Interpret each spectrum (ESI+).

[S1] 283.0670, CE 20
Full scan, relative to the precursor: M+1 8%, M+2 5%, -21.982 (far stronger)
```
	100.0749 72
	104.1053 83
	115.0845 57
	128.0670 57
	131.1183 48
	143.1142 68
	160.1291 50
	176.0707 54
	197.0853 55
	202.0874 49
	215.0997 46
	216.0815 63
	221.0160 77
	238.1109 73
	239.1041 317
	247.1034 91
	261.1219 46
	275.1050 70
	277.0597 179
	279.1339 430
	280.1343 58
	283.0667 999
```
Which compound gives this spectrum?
Low-mass fragments fit 104.1053 C5H14NO+. Commonly read as 104.1053 (choline), though other structures fit. Observed at 7.6 min.

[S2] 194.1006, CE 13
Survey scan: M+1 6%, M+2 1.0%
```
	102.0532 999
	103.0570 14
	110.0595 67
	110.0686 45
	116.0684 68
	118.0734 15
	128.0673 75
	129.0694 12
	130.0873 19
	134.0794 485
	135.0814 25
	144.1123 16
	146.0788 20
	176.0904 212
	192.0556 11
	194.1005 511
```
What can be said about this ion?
Neutral losses: H2O to 176.0904, C2H4O2 to 134.0794. Main product ions: 134.0794 C5H12NO3+, 102.0532 C4H8NO2+. [M+H]+ of C7H15NO5; a weak lead is CC(NCC(O)C(O)CO)C(=O)O or something close to it. (p = 0.55). Observed at 7.6 min.
Candidates for C7H15NO5 [M+H]+, with the chance of each: CC(NCC(O)C(O)CO)C(=O)O (0.48) | none of these (0.52)

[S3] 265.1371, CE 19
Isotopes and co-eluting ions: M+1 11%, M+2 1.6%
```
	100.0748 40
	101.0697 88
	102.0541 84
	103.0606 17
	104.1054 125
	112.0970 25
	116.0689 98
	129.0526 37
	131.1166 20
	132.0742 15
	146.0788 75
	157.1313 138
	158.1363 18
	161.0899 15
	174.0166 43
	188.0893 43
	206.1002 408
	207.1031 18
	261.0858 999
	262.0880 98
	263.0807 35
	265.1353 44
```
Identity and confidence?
Low-mass fragments fit 116.0689 C5H10NO2+, 104.1054 C5H14NO+, 102.0541 C4H8NO2+, 101.0697 C4H9N2O+. Observed at 7.6 min.

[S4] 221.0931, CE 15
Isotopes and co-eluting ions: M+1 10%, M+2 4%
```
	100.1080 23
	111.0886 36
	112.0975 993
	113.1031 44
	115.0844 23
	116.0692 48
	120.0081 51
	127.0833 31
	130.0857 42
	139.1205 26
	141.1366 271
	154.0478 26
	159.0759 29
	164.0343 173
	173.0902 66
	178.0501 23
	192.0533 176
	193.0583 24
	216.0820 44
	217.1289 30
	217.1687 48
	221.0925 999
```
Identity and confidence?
Neutral losses: SO3 to 141.1366. Composition C8H17N2O3S+; not identified further. Another ion of the same compound would help confirm this. Observed at 7.6 min.

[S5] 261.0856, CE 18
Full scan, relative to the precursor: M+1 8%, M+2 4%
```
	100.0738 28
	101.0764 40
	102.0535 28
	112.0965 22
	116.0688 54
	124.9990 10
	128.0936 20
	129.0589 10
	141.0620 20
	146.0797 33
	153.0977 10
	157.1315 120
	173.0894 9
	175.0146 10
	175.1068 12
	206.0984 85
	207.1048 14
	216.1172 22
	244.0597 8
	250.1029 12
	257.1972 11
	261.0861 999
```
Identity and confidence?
Fragments: 157.1315 C8H17N2O+, 146.0797 C6H12NO3+, 116.0688 C5H10NO2+. [M+Na]+ of C8H18N2O4S; best candidate, uncertain: 4-(2-Hydroxyethyl)-1-piperazineethanesulfonic acid, O=S(=O)(O)CCN1CCN(CCO)CC1. (p = 0.61). Observed at 7.7 min.
Candidates for C8H18N2O4S [M+Na]+, with the chance of each: 4-(2-Hydroxyethyl)-1-piperazineethanesulfonic acid, O=S(=O)(O)CCN1CCN(CCO)CC1 (0.61) | none of these (0.39)

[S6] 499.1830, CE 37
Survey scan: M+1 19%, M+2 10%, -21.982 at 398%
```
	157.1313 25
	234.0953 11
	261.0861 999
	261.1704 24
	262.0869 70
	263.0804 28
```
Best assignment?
Ion formula probably C16H36N4NaO8S2+. (p = 0.89). Observed at 7.7 min.

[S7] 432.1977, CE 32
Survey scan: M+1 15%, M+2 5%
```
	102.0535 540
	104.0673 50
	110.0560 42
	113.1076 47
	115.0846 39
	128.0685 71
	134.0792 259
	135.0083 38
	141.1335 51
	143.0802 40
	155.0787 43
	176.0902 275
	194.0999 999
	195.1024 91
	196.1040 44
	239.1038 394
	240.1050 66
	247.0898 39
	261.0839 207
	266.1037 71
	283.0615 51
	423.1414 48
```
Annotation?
Low-mass fragments fit 134.0792 C5H12NO3+, 102.0535 C4H8NO2+. Observed at 7.7 min.

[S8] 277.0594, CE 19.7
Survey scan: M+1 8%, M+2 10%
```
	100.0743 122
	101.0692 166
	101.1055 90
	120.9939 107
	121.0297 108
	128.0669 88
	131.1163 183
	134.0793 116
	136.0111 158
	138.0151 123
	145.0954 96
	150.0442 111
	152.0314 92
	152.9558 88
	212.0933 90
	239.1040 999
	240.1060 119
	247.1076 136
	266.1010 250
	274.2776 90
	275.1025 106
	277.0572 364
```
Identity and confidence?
Composition C8H18KN2O4S+; not identified further. Another ion of the same compound would help confirm this. Some main peaks are unassigned, so the spectrum may be mixed. Observed at 7.7 min.

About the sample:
Species: Homo sapiens
Instrument: Agilent 6550 QTOF
This injection: method: HILIC positive mode; material: follicular fluid; fertility status: Control; sample source: Follicular fluid
Study: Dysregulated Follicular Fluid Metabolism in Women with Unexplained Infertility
